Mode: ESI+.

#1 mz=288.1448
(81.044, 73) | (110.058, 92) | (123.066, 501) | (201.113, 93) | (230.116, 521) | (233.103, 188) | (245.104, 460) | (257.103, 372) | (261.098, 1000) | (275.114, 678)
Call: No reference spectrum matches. No formula scored well. Mass differences fit CH5N to 257.103. Small ions: 81.044 C4H5N2+. tR 1.2 min.

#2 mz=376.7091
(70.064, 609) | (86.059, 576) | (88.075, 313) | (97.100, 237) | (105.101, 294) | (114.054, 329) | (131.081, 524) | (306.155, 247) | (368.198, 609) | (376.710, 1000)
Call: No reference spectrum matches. No formula scored well. Small ions: 131.081 C5H11N2O2+, 114.054 C5H8NO2+, 105.101 C4H13N2O+, 97.100 C7H13+, 88.075 C4H10NO+, 86.059 C4H8NO+, 70.064 C4H8N+. tR 3.0 min.

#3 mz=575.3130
(70.064, 153) <C4H8N+> | (120.080, 100) <C8H10N+> | (183.148, 71) | (223.155, 75) | (304.199, 79) | (331.161, 94) | (350.205, 103) | (447.258, 331) | (530.294, 181) <C25H41N5NaO6+ (loss of CH3NO)> | (575.316, 1000) <precursor>
Call: Likely formula C26H44N6O7 ([M+Na]+, ion C26H44N6NaO7+). Estimated probability 0.88. tR 3.5 min.
Candidates for C26H44N6O7 [M+Na]+, with the chance of each: 0.28 CC(C)CC(N)C(=O)N1CCCC1C(=O)NC(C(=O)N1CCCC1C(=O)NC(CCC(N)=O)C(=O)O)C(C)C; 0.05 CCC(C)C(N)C(=O)N1CCCC1C(=O)NC(C(=O)N1CCCC1C(=O)NC(CCC(N)=O)C(=O)O)C(C)C (in silico); 0.67 something else

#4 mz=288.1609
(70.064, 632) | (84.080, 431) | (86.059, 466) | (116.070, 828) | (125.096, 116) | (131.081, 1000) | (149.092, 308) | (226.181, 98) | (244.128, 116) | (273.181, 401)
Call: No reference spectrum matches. No formula scored well. Small ions: 116.070 C5H10NO2+, 86.059 C4H8NO+, 84.080 C5H10N+, 70.064 C4H8N+. tR 3.6 min.

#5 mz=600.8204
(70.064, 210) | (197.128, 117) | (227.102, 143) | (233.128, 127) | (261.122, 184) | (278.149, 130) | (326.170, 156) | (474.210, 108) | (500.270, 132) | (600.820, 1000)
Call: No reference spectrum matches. No formula scored well. Small ions: 70.064 C4H8N+. tR 3.6 min.

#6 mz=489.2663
(70.064, 326) <C4H8N+> | (120.080, 210) <C8H10N+> | (136.075, 134) <C8H10NO+> | (183.149, 87) | (211.144, 75) <C11H19N2O2+> | (217.133, 74) <C13H17N2O+> | (233.129, 160) <C13H17N2O2+> | (245.128, 1000) <C14H17N2O2+> | (279.134, 74) | (489.270, 392) <precursor>
Call: Tentatively CC(C)CC(N)C(=O)N1CCCC1C(=O)NC(Cc1ccc(O)cc1)C(=O)N1CCCC1C(=O)O or a related isomer (C25H36N4O6, [M+H]+). Estimated probability 0.50. tR 3.7 min.
Candidates for C25H36N4O6 [M+H]+, with the chance of each: 0.37 CC(C)CC(N)C(=O)N1CCCC1C(=O)NC(Cc1ccc(O)cc1)C(=O)N1CCCC1C(=O)O; 0.05 CCC(C)C(N)C(=O)N1CCCC1C(=O)NC(Cc1ccc(O)cc1)C(=O)N1CCCC1C(=O)O (in silico); 0.58 something else

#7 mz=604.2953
(70.064, 214) <C4H8N+> | (116.070, 122) <C5H10NO2+> | (136.075, 291) <C8H10NO+> | (169.133, 330) <C9H17N2O+> | (197.128, 285) <C10H17N2O2+> | (227.102, 295) <C10H15N2O4+> | (233.128, 233) <C13H17N2O2+> | (261.123, 241) <C14H17N2O3+> | (326.170, 142) <C15H24N3O5+> | (604.297, 1000) <precursor>
Call: Likely beta-casochemotide-1, CC(C)C(NC(=O)C1CCCN1C(=O)C(N)Cc1ccc(O)cc1)C(=O)NC(CCC(=O)O)C(=O)N1CCCC1C(=O)O or a close isomer (C29H41N5O9, [M+H]+). Class: Polypeptides. Estimated probability 0.76. tR 3.7 min.
Candidates for C29H41N5O9 [M+H]+, with the chance of each: 0.76 beta-casochemotide-1, CC(C)C(NC(=O)C1CCCN1C(=O)C(N)Cc1ccc(O)cc1)C(=O)NC(CCC(=O)O)C(=O)N1CCCC1C(=O)O; 0.24 something else

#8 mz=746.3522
(70.064, 181) <C4H8N+> | (147.112, 100) <C6H15N2O2+> | (217.133, 622) <C13H17N2O+> | (226.155, 151) | (244.165, 863) <C11H22N3O3+> | (245.168, 96) | (259.075, 219) | (292.129, 93) | (682.356, 96) | (746.353, 1000) <precursor>
Call: Likely formula C35H51N7O9S ([M+H]+, ion C35H52N7O9S+). Class: Polypeptides. Estimated probability 0.88. tR 3.7 min.
Candidates for C35H51N7O9S [M+H]+, with the chance of each: 0.20 CS(=O)CCC(NC(=O)C1CCC(=O)N1)C(=O)N1CCCC1C(=O)NC(Cc1ccccc1)C(=O)N1CCCC1C(=O)NC(CCCCN)C(=O)O (in silico); 0.80 something else

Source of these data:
Organism or sample type: Burkholderia multivorans
MS platform: impact II
Sample: strain: ATCC17616; time: 24 h; extract: solid-phase extraction; medium: LB
Dataset: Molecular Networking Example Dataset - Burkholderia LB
